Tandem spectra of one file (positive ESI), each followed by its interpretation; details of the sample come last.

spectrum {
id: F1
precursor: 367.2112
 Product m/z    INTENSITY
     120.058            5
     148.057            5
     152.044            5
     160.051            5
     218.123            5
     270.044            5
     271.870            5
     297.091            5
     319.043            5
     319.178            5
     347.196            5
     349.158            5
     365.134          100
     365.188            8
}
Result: Ion formula probably C18H32NaO6+. This ion alone may not settle the call. Some main peaks are unassigned, so the spectrum may be mixed. It comes off at 2.8 min.

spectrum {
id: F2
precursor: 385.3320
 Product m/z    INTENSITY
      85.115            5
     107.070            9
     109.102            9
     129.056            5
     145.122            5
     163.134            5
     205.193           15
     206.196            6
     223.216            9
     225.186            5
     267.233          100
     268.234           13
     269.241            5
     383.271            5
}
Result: Ion formula probably C23H45O4+. This ion alone may not settle the call. It comes off at 8.5 min.
Peak assignments: 107.070 C4H11O3+; 109.102 C8H13+; 145.122 C8H17O2+; 205.193 C15H25+; 225.186 C14H25O2+; 267.233 C17H31O2+

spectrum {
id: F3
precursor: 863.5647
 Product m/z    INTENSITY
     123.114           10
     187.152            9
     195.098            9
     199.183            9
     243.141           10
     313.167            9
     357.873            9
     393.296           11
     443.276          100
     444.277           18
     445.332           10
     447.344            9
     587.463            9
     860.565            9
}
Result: C50H80NaO10+; most likely C25H40O5 as [2M+Na]+. No structure assigned. This ion alone may not settle the call. It comes off at 8.3 min.
Peak assignments: 445.332 C28H45O4+

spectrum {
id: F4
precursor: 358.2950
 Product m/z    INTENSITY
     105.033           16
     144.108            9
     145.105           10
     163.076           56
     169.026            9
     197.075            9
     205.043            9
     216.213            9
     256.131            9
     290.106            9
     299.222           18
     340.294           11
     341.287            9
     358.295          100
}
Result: Ion formula probably C18H41NNaO4+. This ion alone may not settle the call. It comes off at 5.0 min.

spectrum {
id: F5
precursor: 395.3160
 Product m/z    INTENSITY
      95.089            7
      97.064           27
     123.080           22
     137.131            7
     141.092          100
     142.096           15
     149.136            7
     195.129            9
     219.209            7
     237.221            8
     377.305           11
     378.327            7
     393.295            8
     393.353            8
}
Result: Ion formula probably C24H43O4+. It comes off at 7.9 min.

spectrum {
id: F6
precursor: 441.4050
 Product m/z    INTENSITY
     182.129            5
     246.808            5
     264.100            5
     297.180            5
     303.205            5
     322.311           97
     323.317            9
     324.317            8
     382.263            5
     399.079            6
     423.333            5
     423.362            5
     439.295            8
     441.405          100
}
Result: Ion formula probably C26H53N2O3+. It comes off at 5.6 min.
Chance of each structure for C26H53N2O3 [M]+: CCCCCCCCC=CCCCCCCCC(=O)NCCC[N+](C)(C)CC(O)CO, p=0.20; CCCCCCCCC=CCCCCCCCC(=O)NC(CC)[N+](C)(C)CC(O)CO, p=0.05; not listed, p=0.75
Peak assignments: 322.311 C21H40NO+; 441.405 C26H53N2O3+ (precursor)

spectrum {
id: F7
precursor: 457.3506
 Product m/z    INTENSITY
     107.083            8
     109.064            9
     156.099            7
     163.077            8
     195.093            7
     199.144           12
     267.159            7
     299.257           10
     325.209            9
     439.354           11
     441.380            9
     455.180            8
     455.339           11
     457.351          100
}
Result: Ion formula probably C24H50NaO6+. This ion alone may not settle the call. It comes off at 7.5 min.

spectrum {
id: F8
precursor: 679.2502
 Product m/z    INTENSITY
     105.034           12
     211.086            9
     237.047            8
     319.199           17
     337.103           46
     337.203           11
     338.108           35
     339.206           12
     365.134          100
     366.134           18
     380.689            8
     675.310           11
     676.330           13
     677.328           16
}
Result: Ion formula probably C35H35N8O5S+. A better scan would help confirm this. It comes off at 6.0 min.
Chance of each structure for C35H34N8O5S [M+H]+: [C-]#[N+]C(=Cc1cc2c(s1)-c1ccc(N(C)CCOC(=O)NCc3ccc(COc4nc(N)nc5nc[nH]c45)cc3)cc1C2(C)C)C(=O)OC, p=0.18; COC(=O)C(C#N)=Cc1cc2c(s1)-c1ccc(N(C)CCOC(=O)NCc3ccc(COc4nc(N)nc5nc[nH]c45)cc3)cc1C2(C)C, p=0.09; not listed, p=0.73
Peak assignments: 105.034 C7H5O+

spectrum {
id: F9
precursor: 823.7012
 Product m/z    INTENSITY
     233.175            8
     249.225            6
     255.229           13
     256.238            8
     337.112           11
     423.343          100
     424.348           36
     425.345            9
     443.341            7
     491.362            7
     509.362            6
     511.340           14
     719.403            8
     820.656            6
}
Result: Tentatively 2-(2-butoxyethoxy)ethyl hexadecanoate, CCCCCCCCCCCCCCCC(=O)OCCOCCOCCCC or a related isomer (C24H48O4, [2M+Na]+). Class: Fatty Acyls. This ion alone may not settle the call. It comes off at 9.1 min.
Peak assignments: 233.175 C12H25O4+; 255.229 C16H31O2+

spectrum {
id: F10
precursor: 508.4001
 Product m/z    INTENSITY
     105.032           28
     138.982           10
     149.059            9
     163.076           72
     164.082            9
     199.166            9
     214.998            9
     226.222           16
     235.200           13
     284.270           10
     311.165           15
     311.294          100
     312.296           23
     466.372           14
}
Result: Ion formula probably C30H54NO5+. It comes off at 9.5 min.
Peak assignments: 105.032 C7H5O+; 149.059 C9H9O2+; 163.076 C10H11O2+; 199.166 C12H23O2+; 311.294 C20H39O2+

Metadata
Sample origin: Homo sapiens
MS platform: maXis
Preparation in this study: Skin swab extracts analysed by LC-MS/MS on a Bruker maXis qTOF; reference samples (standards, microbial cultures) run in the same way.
Material: skin swab
Title: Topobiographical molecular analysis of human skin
